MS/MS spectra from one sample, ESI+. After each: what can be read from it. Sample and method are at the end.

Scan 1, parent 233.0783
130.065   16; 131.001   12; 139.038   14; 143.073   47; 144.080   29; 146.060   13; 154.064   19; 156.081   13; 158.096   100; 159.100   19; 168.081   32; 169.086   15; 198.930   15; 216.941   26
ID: Composition C11H14NaO4+; not identified further. This ion alone may not settle the call. Much of the strong signal is not assigned to this ion. It comes off at 108 s.

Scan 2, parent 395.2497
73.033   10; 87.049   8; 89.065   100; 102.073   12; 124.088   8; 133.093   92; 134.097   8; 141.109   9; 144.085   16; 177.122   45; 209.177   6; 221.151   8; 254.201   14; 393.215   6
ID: Best ion formula, uncertain: C21H35N2O5+. A better scan would help confirm this. It comes off at 216 s.

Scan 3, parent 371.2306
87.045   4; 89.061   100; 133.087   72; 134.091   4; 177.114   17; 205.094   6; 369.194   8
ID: Likely Octaethylene glycol, OCCOCCOCCOCCOCCOCCOCCOCCO (C16H34O9, [M+H]+). Class: Organooxygen compounds. Estimated probability 0.89. It comes off at 167 s.
Chance of each structure for C16H34O9 [M+H]+: Octaethylene glycol, OCCOCCOCCOCCOCCOCCOCCOCCO 0.89; other 0.11
Fragment ions: 87.045 C4H7O2+; 89.061 C4H9O2+ (piece *CCOCCO); 133.087 C6H13O3+ (piece *CCOCCOCCO); 177.114 C8H17O4+ (piece *CCOCCOCCOCCO)

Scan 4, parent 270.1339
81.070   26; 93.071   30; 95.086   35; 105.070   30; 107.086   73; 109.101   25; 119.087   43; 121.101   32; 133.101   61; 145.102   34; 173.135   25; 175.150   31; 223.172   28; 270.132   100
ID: C13H20NO5+; most likely C13H19NO5 as [M+H]+. No structure assigned. Estimated probability 0.75. It comes off at 171 s.
Fragment ions: 81.070 C6H9+ (loss of C7H11NO5); 93.071 C7H9+ (loss of C6H11NO5); 95.086 C7H11+ (loss of C6H9NO5); 105.070 C8H9+ (loss of C5H11NO5); 107.086 C8H11+ (loss of C5H9NO5); 109.101 C8H13+ (loss of C5H7NO5); 119.087 C9H11+ (loss of C4H9NO5); 121.101 C9H13+ (loss of C4H7NO5); 133.101 C10H13+ (loss of C3H7NO5); 145.102 C11H13+ (loss of C2H7NO5); 270.132 C13H20NO5+ precursor

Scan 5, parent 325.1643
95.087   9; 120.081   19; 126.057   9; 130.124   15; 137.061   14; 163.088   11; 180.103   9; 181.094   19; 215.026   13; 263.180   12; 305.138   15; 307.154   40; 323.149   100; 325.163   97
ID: Precursor loses H2O to 307.154. Low-mass fragments fit 126.057 C6H8NO2+, 95.087 C7H11+. Ranked ion formulas (unconfirmed): C11H26N4O5P+, score 0.09. It comes off at 164 s.

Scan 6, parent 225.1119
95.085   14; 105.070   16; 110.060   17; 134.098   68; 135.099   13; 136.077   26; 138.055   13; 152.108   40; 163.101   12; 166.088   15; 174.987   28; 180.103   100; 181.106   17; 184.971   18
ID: Best ion formula, uncertain: C10H18NaO4+. A better scan would help confirm this. Much of the strong signal is not assigned to this ion. It comes off at 172 s.

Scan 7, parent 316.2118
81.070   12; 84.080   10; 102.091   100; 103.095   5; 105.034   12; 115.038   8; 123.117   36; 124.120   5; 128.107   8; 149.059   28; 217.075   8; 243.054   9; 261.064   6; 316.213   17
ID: C16H30NO5+; most likely C16H29NO5 as [M+H]+. No structure assigned. Class: Fatty Acyls. Estimated probability 0.87. It comes off at 136 s.
Chance of each structure for C16H29NO5 [M+H]+: COC(=O)CCC(=O)OCCN1C(C)(C)CC(O)CC1(C)C 0.21; COC(=O)CCC(=O)OC1CC(C)(C)N(CCO)C(C)(C)C1 (in silico) 0.06; other 0.73
Fragment ions: 81.070 C6H9+; 84.080 C5H10N+; 102.091 C5H12NO+; 105.034 C7H5O+; 115.038 C5H7O3+; 123.117 C9H15+ (loss of C7H15NO5); 128.107 C7H14NO+ (loss of C9H16O4); 149.059 C9H9O2+ (loss of C7H21NO3); 316.213 C16H30NO5+ precursor

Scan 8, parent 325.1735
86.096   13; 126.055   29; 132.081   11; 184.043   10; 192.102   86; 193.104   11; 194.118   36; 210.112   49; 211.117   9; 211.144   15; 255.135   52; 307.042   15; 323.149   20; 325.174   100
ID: Probably not a sample metabolite as such: calcium adduct ion, CaC16H31NOS+. Estimated probability 0.55. It comes off at 135 s.

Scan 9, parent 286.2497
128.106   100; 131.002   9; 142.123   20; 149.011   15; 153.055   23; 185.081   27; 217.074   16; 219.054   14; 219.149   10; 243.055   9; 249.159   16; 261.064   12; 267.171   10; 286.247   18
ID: Best ion formula, uncertain: C15H32N3O2+. It comes off at 133 s.

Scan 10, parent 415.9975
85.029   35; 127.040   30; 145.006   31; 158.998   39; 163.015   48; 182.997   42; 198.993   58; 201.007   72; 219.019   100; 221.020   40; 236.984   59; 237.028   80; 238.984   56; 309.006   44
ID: Likely metal adduct ion. Estimated probability 0.57. It comes off at 158 s.

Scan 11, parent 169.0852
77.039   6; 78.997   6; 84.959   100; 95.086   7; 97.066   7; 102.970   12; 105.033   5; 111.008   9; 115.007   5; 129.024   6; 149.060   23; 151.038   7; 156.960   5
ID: Best ion formula, uncertain: C9H13O3+. Much of the strong signal is not assigned to this ion. It comes off at 133 s.

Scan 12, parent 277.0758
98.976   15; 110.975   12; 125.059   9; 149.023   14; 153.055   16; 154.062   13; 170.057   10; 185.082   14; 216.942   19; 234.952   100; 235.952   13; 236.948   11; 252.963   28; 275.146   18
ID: Composition C12H13N4O2S+; not identified further. A better scan would help confirm this. Much of the strong signal is not assigned to this ion. It comes off at 144 s.

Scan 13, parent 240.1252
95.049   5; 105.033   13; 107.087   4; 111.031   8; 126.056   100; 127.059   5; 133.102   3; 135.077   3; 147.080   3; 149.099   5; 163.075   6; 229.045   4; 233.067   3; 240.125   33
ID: C12H18NO4+; most likely C12H17NO4 as [M+H]+. No structure assigned. Estimated probability 0.71. It comes off at 166 s.
Fragment ions: 95.049 C6H7O+ (loss of C6H11NO3); 105.033 C7H5O+ (loss of C5H13NO3); 126.056 C6H8NO2+ (loss of C6H10O2); 163.075 C10H11O2+ (loss of C2H7NO2); 240.125 C12H18NO4+ precursor

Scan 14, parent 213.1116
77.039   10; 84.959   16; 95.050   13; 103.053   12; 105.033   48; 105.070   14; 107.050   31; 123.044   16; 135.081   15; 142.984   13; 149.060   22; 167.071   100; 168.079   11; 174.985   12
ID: C11H17O4+; most likely C11H16O4 as [M+H]+. No structure assigned. Estimated probability 0.81. It comes off at 142 s.
Chance of each structure for C11H16O4 [M+H]+: 4-(3-hydroxypropyl)-2,6-dimethoxyphenol, COc1cc(CCCO)cc(OC)c1O 0.10; 2-[2-hydroxyethoxy(phenyl)methoxy]ethanol, OCCOC(OCCO)c1ccccc1 0.04; other 0.86
Fragment ions: 77.039 C6H5+ (loss of C5H12O4); 95.050 C6H7O+ (loss of C5H10O3); 103.053 C8H7+ (loss of C3H10O4); 105.033 C7H5O+ (loss of C4H12O3); 105.070 C8H9+ (loss of C3H8O4); 107.050 C7H7O+ (loss of C4H10O3); 123.044 C7H7O2+ (loss of C4H10O2); 135.081 C9H11O+ (loss of C2H6O3); 149.060 C9H9O2+ (loss of C2H8O2); 167.071 C9H11O3+ (loss of C2H6O)

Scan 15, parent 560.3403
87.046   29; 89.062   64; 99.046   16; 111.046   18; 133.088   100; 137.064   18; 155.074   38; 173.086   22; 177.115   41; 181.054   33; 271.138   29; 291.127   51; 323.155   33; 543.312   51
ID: Precursor loses NH3 to 543.312. Low-mass fragments fit 111.046 C6H7O2+, 87.046 C4H7O2+. It comes off at 190 s.

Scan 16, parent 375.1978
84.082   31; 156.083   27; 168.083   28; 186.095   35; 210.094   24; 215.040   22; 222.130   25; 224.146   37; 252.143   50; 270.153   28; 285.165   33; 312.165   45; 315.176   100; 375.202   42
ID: Precursor loses C2H4O2 to 315.176. Low-mass fragments fit 84.082 C5H10N+. It comes off at 182 s.

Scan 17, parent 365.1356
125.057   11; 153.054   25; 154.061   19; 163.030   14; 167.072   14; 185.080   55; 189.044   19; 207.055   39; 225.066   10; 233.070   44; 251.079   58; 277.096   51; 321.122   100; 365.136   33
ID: Likely metal adduct ion. Estimated probability 0.57. It comes off at 122 s.

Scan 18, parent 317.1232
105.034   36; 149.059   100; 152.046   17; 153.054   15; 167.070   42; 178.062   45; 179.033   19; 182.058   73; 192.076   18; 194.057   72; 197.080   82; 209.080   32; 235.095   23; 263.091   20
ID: C14H21O8+; most likely C14H20O8 as [M+H]+. No structure assigned. A better scan would help confirm this. Estimated probability 0.72. It comes off at 146 s.
Fragment ions: 105.034 C7H5O+; 149.059 C9H9O2+ (loss of C5H12O6); 153.054 C8H9O3+ (loss of C6H12O5); 167.070 C9H11O3+ (loss of C5H10O5); 197.080 C10H13O4+ (loss of C4H8O4); 209.080 C11H13O4+ (loss of C3H8O4); 235.095 C13H15O4+ (loss of CH6O4); 263.091 C14H15O5+ (loss of 3 H2O)

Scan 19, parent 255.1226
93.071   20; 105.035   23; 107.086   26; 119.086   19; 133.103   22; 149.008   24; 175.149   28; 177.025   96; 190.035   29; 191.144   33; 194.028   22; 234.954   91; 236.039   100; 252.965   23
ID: Precursor loses C6H10O5 to 93.071. Low-mass fragments fit 93.071 C7H9+. It comes off at 173 s.

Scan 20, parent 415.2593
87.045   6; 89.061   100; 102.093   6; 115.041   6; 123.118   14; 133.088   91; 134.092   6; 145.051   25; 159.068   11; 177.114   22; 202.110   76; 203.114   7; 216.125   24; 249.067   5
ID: Likely Nonaethylene glycol, OCCOCCOCCOCCOCCOCCOCCOCCOCCO (C18H38O10, [M+H]+). Class: Organooxygen compounds. Estimated probability 0.78. It comes off at 177 s.
Chance of each structure for C18H38O10 [M+H]+: Nonaethylene glycol, OCCOCCOCCOCCOCCOCCOCCOCCOCCO 0.78; other 0.22
Fragment ions: 87.045 C4H7O2+; 89.061 C4H9O2+ (piece *CCOCCO); 115.041 C5H7O3+; 123.118 C9H15+; 133.088 C6H13O3+ (piece *CCOCCOCCO); 145.051 C6H9O4+; 177.114 C8H17O4+ (piece *CCOCCOCCOCCO)

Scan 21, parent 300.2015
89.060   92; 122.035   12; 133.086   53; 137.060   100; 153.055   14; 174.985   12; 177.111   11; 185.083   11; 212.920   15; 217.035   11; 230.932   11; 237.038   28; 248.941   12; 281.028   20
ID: Likely Hexaethylene glycol, OCCOCCOCCOCCOCCOCCO (C12H26O7, [M+NH4]+). A better scan would help confirm this. Estimated probability 0.71. It comes off at 116 s.
Chance of each structure for C12H26O7 [M+NH4]+: Hexaethylene glycol, OCCOCCOCCOCCOCCOCCO 0.71; other 0.29
Fragment ions: 89.060 C4H9O2+ (piece *CCOCCO); 133.086 C6H13O3+ (piece *CCOCCOCCO); 137.060 C8H9O2+ (loss of C4H21NO5); 153.055 C8H9O3+ (loss of C4H21NO4)

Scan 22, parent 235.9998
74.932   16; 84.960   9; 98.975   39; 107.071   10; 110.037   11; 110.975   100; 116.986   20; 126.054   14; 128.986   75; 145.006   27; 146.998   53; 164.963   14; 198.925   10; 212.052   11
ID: Probably not a sample metabolite as such: calcium adduct ion, CaC6H11NO4Cl+. Estimated probability 0.68. It comes off at 159 s.

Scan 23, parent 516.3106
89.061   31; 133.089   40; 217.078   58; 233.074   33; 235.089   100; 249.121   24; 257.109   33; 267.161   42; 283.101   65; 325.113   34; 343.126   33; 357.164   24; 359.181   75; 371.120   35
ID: Low-mass fragments fit 89.061 C4H9O2+. It comes off at 184 s.

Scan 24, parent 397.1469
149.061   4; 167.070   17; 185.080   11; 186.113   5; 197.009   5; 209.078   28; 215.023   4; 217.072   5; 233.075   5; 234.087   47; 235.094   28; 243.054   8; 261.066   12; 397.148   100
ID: Best ion formula, uncertain: C17H26NaO9+. Estimated probability 0.56. It comes off at 141 s.
Fragment ions: 149.061 C9H9O2+; 167.070 C9H11O3+; 197.009 C8H5O6+; 209.078 C9H14NaO4+ (loss of C8H12O5); 217.072 C9H13O6+ (loss of C8H13NaO3); 235.094 C11H16NaO4+ (loss of C6H10O5); 397.148 C17H26NaO9+ precursor

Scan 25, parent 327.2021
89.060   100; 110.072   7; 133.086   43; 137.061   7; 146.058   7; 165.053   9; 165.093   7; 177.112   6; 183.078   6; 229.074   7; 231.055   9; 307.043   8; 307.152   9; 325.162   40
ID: [M+H]+ of C14H30O8; best candidate, uncertain: heptaethylene glycol, OCCOCCOCCOCCOCCOCCOCCO. Estimated probability 0.69. It comes off at 152 s.
Chance of each structure for C14H30O8 [M+H]+: heptaethylene glycol, OCCOCCOCCOCCOCCOCCOCCO 0.69; other 0.31
Fragment ions: 89.060 C4H9O2+; 133.086 C6H13O3+ (loss of C8H18O5); 137.061 C8H9O2+ (loss of C6H22O6); 165.053 C9H9O3+ (loss of C5H22O5); 177.112 C8H17O4+ (loss of C6H14O4)

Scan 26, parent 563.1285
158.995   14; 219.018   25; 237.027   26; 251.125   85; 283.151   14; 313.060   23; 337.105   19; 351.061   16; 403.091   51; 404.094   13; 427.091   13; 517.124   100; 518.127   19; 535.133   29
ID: Precursor loses CO to 535.133, CH2O2 to 517.124. It comes off at 148 s.

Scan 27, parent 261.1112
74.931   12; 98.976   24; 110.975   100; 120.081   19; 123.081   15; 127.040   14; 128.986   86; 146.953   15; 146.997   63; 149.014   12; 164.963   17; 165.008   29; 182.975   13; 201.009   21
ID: Probably not a sample metabolite as such: calcium adduct ion, CaC7H22N2O4Na+. Estimated probability 0.60. It comes off at 159 s.

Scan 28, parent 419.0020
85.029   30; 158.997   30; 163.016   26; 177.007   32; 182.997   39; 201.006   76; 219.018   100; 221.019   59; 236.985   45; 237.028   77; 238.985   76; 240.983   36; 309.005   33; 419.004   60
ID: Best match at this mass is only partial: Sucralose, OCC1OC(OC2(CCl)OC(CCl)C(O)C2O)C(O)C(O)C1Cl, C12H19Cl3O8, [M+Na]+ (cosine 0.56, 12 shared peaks). It comes off at 155 s.

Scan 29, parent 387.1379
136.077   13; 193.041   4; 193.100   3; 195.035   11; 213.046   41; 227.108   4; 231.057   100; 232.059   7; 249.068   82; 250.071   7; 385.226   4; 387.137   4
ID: Likely metal adduct ion. Estimated probability 0.60. It comes off at 177 s.

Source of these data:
Species: Homo sapiens
Mass spectrometer: impact
Method: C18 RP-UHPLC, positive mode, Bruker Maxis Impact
Material: Urine
Dataset: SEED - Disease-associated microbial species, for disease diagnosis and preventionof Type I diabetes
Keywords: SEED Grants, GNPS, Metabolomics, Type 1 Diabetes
